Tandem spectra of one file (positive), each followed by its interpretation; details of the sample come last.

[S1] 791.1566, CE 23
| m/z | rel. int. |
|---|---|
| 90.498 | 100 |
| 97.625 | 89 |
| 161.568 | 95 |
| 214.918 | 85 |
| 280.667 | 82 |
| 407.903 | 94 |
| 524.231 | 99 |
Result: Best ion formula, uncertain: C40H32NaO16+. Another ion of the same compound would help confirm this. Much of the strong signal is not assigned to this ion. Elutes at 2.4 min.

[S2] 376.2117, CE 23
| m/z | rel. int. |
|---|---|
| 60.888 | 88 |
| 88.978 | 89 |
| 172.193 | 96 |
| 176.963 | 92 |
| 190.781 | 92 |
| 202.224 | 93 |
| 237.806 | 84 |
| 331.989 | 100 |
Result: Best ion formula, uncertain: C21H30NO5+. Another ion of the same compound would help confirm this. Much of the strong signal is not assigned to this ion. Elutes at 2.4 min.

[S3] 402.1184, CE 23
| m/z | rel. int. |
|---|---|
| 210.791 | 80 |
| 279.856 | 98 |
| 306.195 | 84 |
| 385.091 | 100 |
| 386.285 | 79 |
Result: Best ion formula, uncertain: C20H20NO8+. Another ion of the same compound would help confirm this. Much of the strong signal is not assigned to this ion. Elutes at 2.4 min.

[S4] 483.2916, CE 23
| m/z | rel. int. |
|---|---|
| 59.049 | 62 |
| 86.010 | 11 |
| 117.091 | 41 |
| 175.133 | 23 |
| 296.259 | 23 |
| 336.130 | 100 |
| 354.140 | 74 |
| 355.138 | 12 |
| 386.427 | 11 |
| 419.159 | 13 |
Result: Not annotated. Elutes at 2.4 min.

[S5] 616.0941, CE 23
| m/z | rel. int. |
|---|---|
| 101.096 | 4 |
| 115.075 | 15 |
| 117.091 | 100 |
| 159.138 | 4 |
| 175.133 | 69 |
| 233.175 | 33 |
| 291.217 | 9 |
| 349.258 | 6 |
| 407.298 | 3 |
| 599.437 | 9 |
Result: Not annotated. The spectrum may be mixed. Elutes at 2.4 min.

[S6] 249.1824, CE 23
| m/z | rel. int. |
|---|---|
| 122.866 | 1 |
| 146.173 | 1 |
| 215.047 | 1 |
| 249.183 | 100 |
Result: Best ion formula, uncertain: C14H26NaO2+. Possibly formed in the source. Elutes at 2.4 min.

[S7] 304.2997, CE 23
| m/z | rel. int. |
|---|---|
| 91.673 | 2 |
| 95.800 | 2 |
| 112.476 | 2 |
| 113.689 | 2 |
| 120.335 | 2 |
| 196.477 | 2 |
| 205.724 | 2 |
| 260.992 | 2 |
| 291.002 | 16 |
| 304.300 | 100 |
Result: Best ion formula, uncertain: C21H38N+. Elutes at 2.4 min.

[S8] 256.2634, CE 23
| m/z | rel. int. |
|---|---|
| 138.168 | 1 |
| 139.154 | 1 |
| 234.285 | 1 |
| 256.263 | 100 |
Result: Best ion formula, uncertain: C16H34NO+. Elutes at 2.4 min.

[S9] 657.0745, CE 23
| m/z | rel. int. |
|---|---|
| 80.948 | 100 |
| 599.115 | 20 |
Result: Reads as inorganic or metal-containing ion. This scan alone may not settle the call. Elutes at 2.4 min.

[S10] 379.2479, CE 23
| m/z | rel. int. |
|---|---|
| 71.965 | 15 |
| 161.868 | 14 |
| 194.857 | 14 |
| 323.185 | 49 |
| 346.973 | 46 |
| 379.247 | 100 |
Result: Best ion formula, uncertain: C22H35O5+. Another ion of the same compound would help confirm this. Elutes at 2.5 min.

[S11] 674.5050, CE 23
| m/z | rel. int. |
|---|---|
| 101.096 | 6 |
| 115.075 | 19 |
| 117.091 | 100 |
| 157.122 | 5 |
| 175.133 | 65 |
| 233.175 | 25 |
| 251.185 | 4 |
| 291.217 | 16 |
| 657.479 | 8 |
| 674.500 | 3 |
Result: Likely PPG (11), CC(O)COC(C)COC(C)COC(C)COC(C)COC(C)COC(C)COC(C)COC(C)COC(C)COC(C)CO (C33H68O12, [M+NH4]+). Class: Organooxygen compounds. Elutes at 2.5 min.
Fragment ions: 101.096: C6H13O+ | 115.075: C6H11O2+ | 117.091: C6H13O2+ | 157.122: C9H17O2+ | 175.133: C9H19O3+ | 233.175: C12H25O4+ | 291.217: C15H31O5+ | 657.479: C33H69O12+ loss of NH3 | 674.500: C33H72NO12+ (precursor)
Candidates for C33H68O12 [M+NH4]+, with the chance of each: 0.70 PPG (11), CC(O)COC(C)COC(C)COC(C)COC(C)COC(C)COC(C)COC(C)COC(C)COC(C)COC(C)CO | 0.30 not listed

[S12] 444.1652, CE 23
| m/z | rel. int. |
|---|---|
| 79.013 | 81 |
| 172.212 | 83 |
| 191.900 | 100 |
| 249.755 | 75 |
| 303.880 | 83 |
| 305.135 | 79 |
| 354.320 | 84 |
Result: Best ion formula, uncertain: C23H26NO8+. Another ion of the same compound would help confirm this. The spectrum may be mixed. Elutes at 2.5 min.

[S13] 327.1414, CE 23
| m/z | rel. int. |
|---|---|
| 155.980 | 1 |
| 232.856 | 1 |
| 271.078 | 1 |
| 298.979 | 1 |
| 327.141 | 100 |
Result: Best ion formula, uncertain: C14H24NaO7+. This scan alone may not settle the call. Elutes at 2.5 min.

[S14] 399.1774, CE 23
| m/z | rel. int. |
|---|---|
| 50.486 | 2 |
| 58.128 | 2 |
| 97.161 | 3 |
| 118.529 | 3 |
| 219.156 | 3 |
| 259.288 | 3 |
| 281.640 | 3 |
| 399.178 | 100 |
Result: Best ion formula, uncertain: C21H28NaO6+. This scan alone may not settle the call. Elutes at 2.5 min.

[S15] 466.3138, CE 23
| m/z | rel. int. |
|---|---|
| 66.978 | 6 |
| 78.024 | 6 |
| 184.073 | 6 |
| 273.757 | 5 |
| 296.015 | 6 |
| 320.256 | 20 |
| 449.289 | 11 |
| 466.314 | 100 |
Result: Best ion formula, uncertain: C24H45NNaO6+. Elutes at 2.5 min.
Fragment ions: 66.978: CNaO2+ | 320.256: C18H35NNaO2+ loss of C6H10O4 | 466.314: C24H45NNaO6+ (precursor)

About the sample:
Species: Homo sapiens
Instrument: Thermo Orbitrap Exploris 240
Material: cultured fibroblast cells
Treatment: mock infection
Strain: HFF-hTERT fibroblasts
Time: 48 hours post infection
Run details: chromatography: Reversed phase; Phenomenex Kinetex C18 (100 x 2.1mm,2.6um)
Project: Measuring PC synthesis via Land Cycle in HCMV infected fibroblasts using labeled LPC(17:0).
